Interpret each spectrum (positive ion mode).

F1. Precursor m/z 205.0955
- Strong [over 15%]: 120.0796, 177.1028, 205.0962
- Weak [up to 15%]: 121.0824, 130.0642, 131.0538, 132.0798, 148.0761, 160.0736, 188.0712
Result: Ion C11H13N2O2+, likely [M+H]+ of C11H12N2O2; structure open. A better scan would help confirm this. Estimated probability 0.91. Retention time: 87 s.
Peaks:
120.0796 = C8H10N+ (loss of C3H3NO2)
130.0642 = C9H8N+ (loss of C2H5NO2)
132.0798 = C9H10N+ (loss of C2H3NO2)
160.0736 = C10H10NO+ (loss of CH3NO)
205.0962 = precursor
Possible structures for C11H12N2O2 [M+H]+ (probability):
O=C1CNC(=O)C(Cc2ccccc2)N1: 0.38
5-benzyl-1,3-diazinane-4,6-dione, O=C1NCNC(=O)C1Cc1ccccc1: 0.03
not listed: 0.59

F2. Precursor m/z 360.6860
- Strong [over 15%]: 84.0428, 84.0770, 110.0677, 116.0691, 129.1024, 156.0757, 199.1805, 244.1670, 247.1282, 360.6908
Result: Low-mass fragments fit 129.1024 C6H13N2O+, 116.0691 C5H10NO2+. Retention time: 78 s.

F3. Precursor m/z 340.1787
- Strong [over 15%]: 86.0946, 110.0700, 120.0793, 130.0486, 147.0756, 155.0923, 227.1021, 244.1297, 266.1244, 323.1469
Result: Tentatively Alogliptin, Cn1c(=O)cc(N2CCCC(N)C2)n(Cc2ccccc2C#N)c1=O or a related isomer (C18H21N5O2, [M+H]+). A better scan would help confirm this. Estimated probability 0.66. Retention time: 58 s.
Peaks:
86.0946 = C5H12N+
110.0700 = C5H8N3+
120.0793 = C8H10N+
155.0923 = C6H11N4O+ (loss of C12H11NO)
244.1297 = C15H18NO2+ (loss of C3H4N4)
266.1244 = C16H16N3O+ (loss of C2H6N2O)
323.1469 = C18H19N4O2+ (loss of NH3)
Possible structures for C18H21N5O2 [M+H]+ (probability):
Alogliptin, Cn1c(=O)cc(N2CCCC(N)C2)n(Cc2ccccc2C#N)c1=O: 0.39
not listed: 0.61

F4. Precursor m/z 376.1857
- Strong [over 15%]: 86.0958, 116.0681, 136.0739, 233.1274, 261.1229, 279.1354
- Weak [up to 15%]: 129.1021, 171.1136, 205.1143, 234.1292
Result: Tentatively Pro-Tyr-Pro, O=C(NC(Cc1ccc(O)cc1)C(=O)N1CCCC1C(=O)O)C1CCCN1 or a related isomer (C19H25N3O5, [M+H]+). Estimated probability 0.51. Retention time: 69 s.
Peaks:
86.0958 = C5H12N+
116.0681 = C5H10NO2+
129.1021 = C6H13N2O+
136.0739 = C8H10NO+
171.1136 = C13H15+
205.1143 = C8H17N2O4+ (loss of C11H9NO)
233.1274 = C13H17N2O2+ (loss of C6H9NO3)
Possible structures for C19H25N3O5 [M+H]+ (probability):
Pro-Tyr-Pro, O=C(NC(Cc1ccc(O)cc1)C(=O)N1CCCC1C(=O)O)C1CCCN1: 0.17
not listed: 0.83

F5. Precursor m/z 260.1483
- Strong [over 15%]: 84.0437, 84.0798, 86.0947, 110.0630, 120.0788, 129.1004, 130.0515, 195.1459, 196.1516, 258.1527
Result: Low-mass fragments fit 86.0947 C5H12N+, 84.0798 C5H10N+. Commonly read as 86.0947 (leucine or isoleucine immonium), 84.0798 (lysine or pipecolate immonium), though other structures fit. Retention time: 60 s.

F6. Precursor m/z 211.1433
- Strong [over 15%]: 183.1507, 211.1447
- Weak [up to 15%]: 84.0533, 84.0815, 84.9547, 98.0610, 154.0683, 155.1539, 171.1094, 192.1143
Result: Low-mass fragments fit 155.1539 C9H19N2+, 84.0815 C5H10N+. Commonly read as 84.0815 (lysine or pipecolate immonium), though other structures fit. Retention time: 65 s.

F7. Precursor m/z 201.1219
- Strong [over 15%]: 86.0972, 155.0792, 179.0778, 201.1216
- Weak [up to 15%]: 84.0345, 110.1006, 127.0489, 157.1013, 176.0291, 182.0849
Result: Ion formula C9H17N2O3+; adduct and structure open. A better scan would help confirm this. Retention time: 63 s.

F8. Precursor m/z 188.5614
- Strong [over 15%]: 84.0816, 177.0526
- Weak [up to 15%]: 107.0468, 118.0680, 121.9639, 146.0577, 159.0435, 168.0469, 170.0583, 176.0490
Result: No confident match or formula. Retention time: 92 s.

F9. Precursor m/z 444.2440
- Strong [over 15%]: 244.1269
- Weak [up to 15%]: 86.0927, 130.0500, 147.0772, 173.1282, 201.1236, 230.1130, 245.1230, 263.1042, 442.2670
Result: Ion C19H34N5O7+, likely [M+H]+ of C19H33N5O7; structure open. A better scan would help confirm this. Estimated probability 0.93. Retention time: 80 s.
Peaks:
130.0500 = C5H8NO3+
173.1282 = C8H17N2O2+
244.1269 = C10H18N3O4+
245.1230 = C9H17N4O4+ (loss of C10H17NO3)
Possible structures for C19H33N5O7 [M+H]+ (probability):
CCC(C)C(NC(=O)C(N)CO)C(=O)N1CCCC1C(=O)NC(CCC(N)=O)C(=O)O (in silico): 0.11
CC(C)CC(NC(=O)C(N)CO)C(=O)N1CCCC1C(=O)NC(CCC(N)=O)C(=O)O (in silico): 0.06
not listed: 0.83

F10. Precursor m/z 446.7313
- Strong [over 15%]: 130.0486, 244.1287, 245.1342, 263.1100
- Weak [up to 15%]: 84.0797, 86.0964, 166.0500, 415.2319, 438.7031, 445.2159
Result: Low-mass fragments fit 86.0964 C5H12N+, 84.0797 C5H10N+. Retention time: 76 s.

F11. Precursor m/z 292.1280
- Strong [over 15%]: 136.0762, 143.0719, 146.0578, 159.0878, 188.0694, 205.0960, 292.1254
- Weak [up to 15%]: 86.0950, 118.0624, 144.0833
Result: Tentatively NC(CO)C(=O)NC(Cc1c[nH]c2ccccc12)C(=O)O or a related isomer (C14H17N3O4, [M+H]+). Likely class: Carboxylic acids and derivatives. Estimated probability 0.70. Retention time: 85 s.
Peaks:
86.0950 = C5H12N+
118.0624 = C8H8N+ (loss of C6H10N2O4)
146.0578 = C9H8NO+ (loss of C5H10N2O3)
188.0694 = C11H10NO2+ (loss of C3H8N2O2)
205.0960 = C11H13N2O2+ (loss of C3H5NO2)
292.1254 = precursor
Possible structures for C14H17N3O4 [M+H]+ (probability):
NC(CO)C(=O)NC(Cc1c[nH]c2ccccc12)C(=O)O: 0.70
NC(COC(=O)C(N)Cc1c[nH]c2ccccc12)C(=O)O: 0.04
not listed: 0.26

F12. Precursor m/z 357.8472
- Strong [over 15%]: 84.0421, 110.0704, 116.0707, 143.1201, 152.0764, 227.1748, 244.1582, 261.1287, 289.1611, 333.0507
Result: Low-mass fragments fit 116.0707 C5H10NO2+. Retention time: 81 s.

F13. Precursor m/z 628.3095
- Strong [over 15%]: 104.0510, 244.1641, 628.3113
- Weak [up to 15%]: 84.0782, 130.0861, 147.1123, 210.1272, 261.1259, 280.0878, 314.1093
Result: Ion C27H46N7O8S+, likely [M+H]+ of C27H45N7O8S; structure open. Likely class: Polypeptides. A better scan would help confirm this. Estimated probability 0.87. Retention time: 87 s.
Peaks:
104.0510 = C4H10NS+
130.0861 = C6H12NO2+
147.1123 = C6H15N2O2+
244.1641 = C11H22N3O3+
628.3113 = precursor
Possible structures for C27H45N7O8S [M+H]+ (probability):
CSCCC(NC(=O)C(C)NC(=O)C1CCC(=O)N1)C(=O)NC(C)C(=O)N1CCCC1C(=O)NC(CCCCN)C(=O)O (in silico): 0.16
not listed: 0.84

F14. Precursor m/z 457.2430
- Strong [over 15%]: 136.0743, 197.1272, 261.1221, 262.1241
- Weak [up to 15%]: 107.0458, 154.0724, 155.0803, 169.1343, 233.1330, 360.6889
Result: Tentatively Mabetailiamide, CC(C)C1NC(=O)C2CCCN2C(=O)C(Cc2ccc(O)cc2)NC(=O)C2CCCN2C1=O or a related isomer (C24H32N4O5, [M+H]+). Likely class: Carboxylic acids and derivatives. Estimated probability 0.57. Retention time: 91 s.
Peaks:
136.0743 = C8H10NO+
155.0803 = C7H11N2O2+
197.1272 = C10H17N2O2+
Possible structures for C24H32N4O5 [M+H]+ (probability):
Mabetailiamide, CC(C)C1NC(=O)C2CCCN2C(=O)C(Cc2ccc(O)cc2)NC(=O)C2CCCN2C1=O: 0.57
not listed: 0.43

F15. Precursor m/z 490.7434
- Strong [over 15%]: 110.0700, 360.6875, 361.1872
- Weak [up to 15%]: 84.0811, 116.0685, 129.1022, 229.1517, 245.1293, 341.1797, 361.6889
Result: Low-mass fragments fit 129.1022 C6H13N2O+, 116.0685 C5H10NO2+, 84.0811 C5H10N+. Retention time: 90 s.

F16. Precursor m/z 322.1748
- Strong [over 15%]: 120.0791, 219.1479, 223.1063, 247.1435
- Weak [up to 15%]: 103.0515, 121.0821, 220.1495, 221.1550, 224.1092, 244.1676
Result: Likely Val-Phe-Gly, CC(C)C(N)C(=O)NC(Cc1ccccc1)C(=O)NCC(=O)O or a close isomer (C16H23N3O4, [M+H]+). Likely class: Polypeptides. Estimated probability 0.79. Retention time: 79 s.
Peaks:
120.0791 = C8H10N+
219.1479 = C13H19N2O+ (loss of C3H5NO3)
223.1063 = C11H15N2O3+ (loss of C5H9NO)
247.1435 = C14H19N2O2+ (loss of C2H5NO2)
Possible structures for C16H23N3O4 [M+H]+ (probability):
Val-Phe-Gly, CC(C)C(N)C(=O)NC(Cc1ccccc1)C(=O)NCC(=O)O: 0.79
not listed: 0.21

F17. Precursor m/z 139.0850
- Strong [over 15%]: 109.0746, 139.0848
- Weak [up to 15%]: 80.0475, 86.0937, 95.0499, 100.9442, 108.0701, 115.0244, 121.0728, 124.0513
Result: Mass differences fit H2O to 121.0728. Retention time: 80 s.

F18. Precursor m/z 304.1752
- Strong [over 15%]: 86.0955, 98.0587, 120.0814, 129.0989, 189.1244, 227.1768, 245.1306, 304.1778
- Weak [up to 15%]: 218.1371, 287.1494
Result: Low-mass fragments fit 86.0955 C5H12N+. Commonly read as 86.0955 (leucine or isoleucine immonium), though other structures fit. Retention time: 73 s.

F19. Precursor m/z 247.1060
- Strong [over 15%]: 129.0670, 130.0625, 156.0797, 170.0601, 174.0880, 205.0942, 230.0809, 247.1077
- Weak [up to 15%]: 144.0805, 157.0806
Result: Ion C13H15N2O3+, likely [M+H]+ of C13H14N2O3; structure open. A better scan would help confirm this. Estimated probability 0.85. Retention time: 86 s.
Peaks:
129.0670 = C10H9+ (loss of C3H6N2O3)
130.0625 = C9H8N+ (loss of C4H7NO3)
144.0805 = C10H10N+ (loss of C3H5NO3)
156.0797 = C11H10N+ (loss of C2H5NO3)
170.0601 = C11H8NO+ (loss of C2H7NO2)
174.0880 = C11H12NO+ (loss of C2H3NO2)
205.0942 = C11H13N2O2+ (loss of C2H2O)
230.0809 = C13H12NO3+ (loss of NH3)
247.1077 = precursor
Possible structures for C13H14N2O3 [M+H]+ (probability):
O=C(O)C1Cc2c([nH]c3ccccc23)C(CO)N1: 0.34
3-(3-acetylindol-3-yl)-2-aminopropanoic acid, CC(=O)C1(CC(N)C(=O)O)C=Nc2ccccc21: 0.07
2-amino-5-(1H-indol-3-yl)-4-oxopentanoic acid, NC(CC(=O)Cc1c[nH]c2ccccc12)C(=O)O: 0.06
N-Acetyltryptophan, CC(=O)NC(Cc1c[nH]c2ccccc12)C(=O)O: 0.05
not listed: 0.48

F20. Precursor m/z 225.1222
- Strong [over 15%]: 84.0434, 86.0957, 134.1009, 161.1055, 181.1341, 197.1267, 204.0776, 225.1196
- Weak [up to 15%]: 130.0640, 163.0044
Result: Best ion formula, uncertain: C11H17N2O3+. Estimated probability 0.57. Retention time: 70 s.
Peaks:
84.0434 = C4H6NO+ (loss of C7H11NO2)
86.0957 = C5H12N+ (loss of C6H5NO3)
130.0640 = C9H8N+ (loss of C2H9NO3)
161.1055 = C10H13N2+ (loss of CH2O2 + H2O)
197.1267 = C10H17N2O2+ (loss of CO)
225.1196 = precursor

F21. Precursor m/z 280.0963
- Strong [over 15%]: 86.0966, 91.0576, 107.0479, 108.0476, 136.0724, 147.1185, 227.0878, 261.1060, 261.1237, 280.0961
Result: Low-mass fragments fit 86.0966 C5H12N+. Commonly read as 86.0966 (leucine or isoleucine immonium), though other structures fit. Retention time: 92 s.

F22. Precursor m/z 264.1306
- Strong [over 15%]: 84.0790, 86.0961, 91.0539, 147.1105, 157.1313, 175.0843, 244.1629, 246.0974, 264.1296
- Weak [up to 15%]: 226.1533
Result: Ion C11H19N3NaO3+, likely [M+Na]+ of C11H19N3O3; structure open. Likely class: Carboxylic acids and derivatives. Another ion of the same compound would help confirm this. Estimated probability 0.87. Retention time: 68 s.
Peaks:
84.0790 = C5H10N+ (loss of C6H9N2NaO3)
86.0961 = C5H12N+ (loss of C6H7N2NaO3)
91.0539 = C7H7+ (loss of C4H12N3NaO3)
147.1105 = C6H15N2O2+ (loss of C5H4NNaO)
157.1313 = C8H17N2O+ (loss of C3H2NNaO2)
264.1296 = precursor

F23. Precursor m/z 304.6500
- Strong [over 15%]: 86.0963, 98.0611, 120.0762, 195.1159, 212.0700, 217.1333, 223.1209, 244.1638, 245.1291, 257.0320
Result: Low-mass fragments fit 86.0963 C5H12N+. Commonly read as 86.0963 (leucine or isoleucine immonium), though other structures fit. Retention time: 72 s.

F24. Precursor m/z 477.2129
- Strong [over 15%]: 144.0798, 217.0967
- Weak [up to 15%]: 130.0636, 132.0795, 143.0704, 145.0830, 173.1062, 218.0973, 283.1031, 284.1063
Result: Best ion formula, uncertain: C26H29N4O5+. Estimated probability 0.67. Retention time: 92 s.
Peaks:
143.0704 = C7H11O3+
144.0798 = C10H10N+
217.0967 = C12H13N2O2+

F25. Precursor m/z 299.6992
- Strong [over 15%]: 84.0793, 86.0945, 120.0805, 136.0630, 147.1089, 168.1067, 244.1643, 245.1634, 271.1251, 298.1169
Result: Low-mass fragments fit 86.0945 C5H12N+, 84.0793 C5H10N+. Commonly read as 86.0945 (leucine or isoleucine immonium), 84.0793 (lysine or pipecolate immonium), though other structures fit. Retention time: 68 s.

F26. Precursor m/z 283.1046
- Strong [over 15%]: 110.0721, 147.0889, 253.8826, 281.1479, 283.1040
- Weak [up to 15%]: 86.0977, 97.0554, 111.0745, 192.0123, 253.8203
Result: Ion formula C14H16N2NaO3+; adduct and structure open. Another ion of the same compound would help confirm this. Retention time: 85 s.

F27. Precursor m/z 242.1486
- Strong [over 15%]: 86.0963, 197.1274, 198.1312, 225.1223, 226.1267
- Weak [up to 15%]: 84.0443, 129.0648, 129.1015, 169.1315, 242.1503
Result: Tentatively CC(C)CC1NC(=O)C(CCC(N)=O)NC1=O or a related isomer (C11H19N3O3, [M+H]+). Likely class: Carboxylic acids and derivatives. Estimated probability 0.61. Retention time: 72 s.
Peaks:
84.0443 = C4H6NO+ (loss of C7H14N2O2)
86.0963 = C5H12N+ (loss of C6H8N2O3)
129.0648 = C5H9N2O2+ (loss of C6H11NO)
129.1015 = C6H13N2O+ (loss of C5H7NO2)
169.1315 = C9H17N2O+ (loss of C2H3NO2)
197.1274 = C10H17N2O2+ (loss of CH3NO)
225.1223 = C11H17N2O3+ (loss of NH3)
242.1503 = precursor
Possible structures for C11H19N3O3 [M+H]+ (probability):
CC(C)CC1NC(=O)C(CCC(N)=O)NC1=O: 0.61
3-(5-butan-2-yl-3,6-dioxopiperazin-2-yl)propanamide, CCC(C)C1NC(=O)C(CCC(N)=O)NC1=O (in silico): 0.03
not listed: 0.36

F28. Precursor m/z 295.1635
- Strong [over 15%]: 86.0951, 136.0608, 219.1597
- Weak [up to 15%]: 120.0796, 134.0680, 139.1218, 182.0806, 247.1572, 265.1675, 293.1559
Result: Likely H-Leu-Tyr-OH, CC(C)CC(N)C(=O)NC(Cc1ccc(O)cc1)C(=O)O or a close isomer (C15H22N2O4, [M+H]+). Likely class: Carboxylic acids and derivatives. Estimated probability 0.74. Retention time: 61 s.
Peaks:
86.0951 = C5H12N+
120.0796 = C8H10N+ (loss of C7H13NO4)
136.0608 = C4H10NO4+ (loss of C11H13N)
139.1218 = C8H15N2+ (loss of C7H8O4)
182.0806 = C9H12NO3+ (loss of C6H11NO)
Possible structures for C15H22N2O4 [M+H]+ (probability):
H-Leu-Tyr-OH, CC(C)CC(N)C(=O)NC(Cc1ccc(O)cc1)C(=O)O: 0.24
Ile-Tyr, CCC(C)C(N)C(=O)NC(Cc1ccc(O)cc1)C(=O)O: 0.13
not listed: 0.63

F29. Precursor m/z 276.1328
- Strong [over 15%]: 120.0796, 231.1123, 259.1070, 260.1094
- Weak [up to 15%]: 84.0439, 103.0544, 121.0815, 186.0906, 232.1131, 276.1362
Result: Likely Cyclo(S-Phe-S-Gln), NC(=O)CCC1NC(=O)C(Cc2ccccc2)NC1=O or a close isomer (C14H17N3O3, [M+H]+). Likely class: Carboxylic acids and derivatives. Estimated probability 0.74. Retention time: 75 s.
Peaks:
84.0439 = C4H6NO+ (loss of C10H12N2O2)
103.0544 = C8H7+ (loss of C6H11N3O3)
120.0796 = C8H10N+ (loss of C6H8N2O3)
186.0906 = C12H12NO+ (loss of C2H6N2O2)
231.1123 = C13H15N2O2+ (loss of CH3NO)
259.1070 = C14H15N2O3+ (loss of NH3)
Possible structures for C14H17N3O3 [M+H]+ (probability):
Cyclo(S-Phe-S-Gln), NC(=O)CCC1NC(=O)C(Cc2ccccc2)NC1=O: 0.74
not listed: 0.26

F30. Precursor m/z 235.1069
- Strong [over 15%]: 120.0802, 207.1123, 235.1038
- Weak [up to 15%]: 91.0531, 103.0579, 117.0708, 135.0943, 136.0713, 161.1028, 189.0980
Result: Ion formula C12H15N2O3+; adduct and structure open. A better scan would help confirm this. Estimated probability 0.96. Retention time: 81 s.
Peaks:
91.0531 = C7H7+ (loss of C5H8N2O3)
120.0802 = C8H10N+ (loss of C4H5NO3)
207.1123 = C11H15N2O2+ (loss of CO)
235.1038 = precursor
Possible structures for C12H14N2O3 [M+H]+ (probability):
CYCLO(-PHE-SER), O=C1NC(Cc2ccccc2)C(=O)NC1CO: 0.18
not listed: 0.82

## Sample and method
Source given for the study: Escherichia coli
Acquired on: maXis 4G
Preparation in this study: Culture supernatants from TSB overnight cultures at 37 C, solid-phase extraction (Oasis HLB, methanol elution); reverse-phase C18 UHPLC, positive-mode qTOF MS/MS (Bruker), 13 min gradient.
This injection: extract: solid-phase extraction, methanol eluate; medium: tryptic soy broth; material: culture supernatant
Study: AMG Bloom Attack
MassIVE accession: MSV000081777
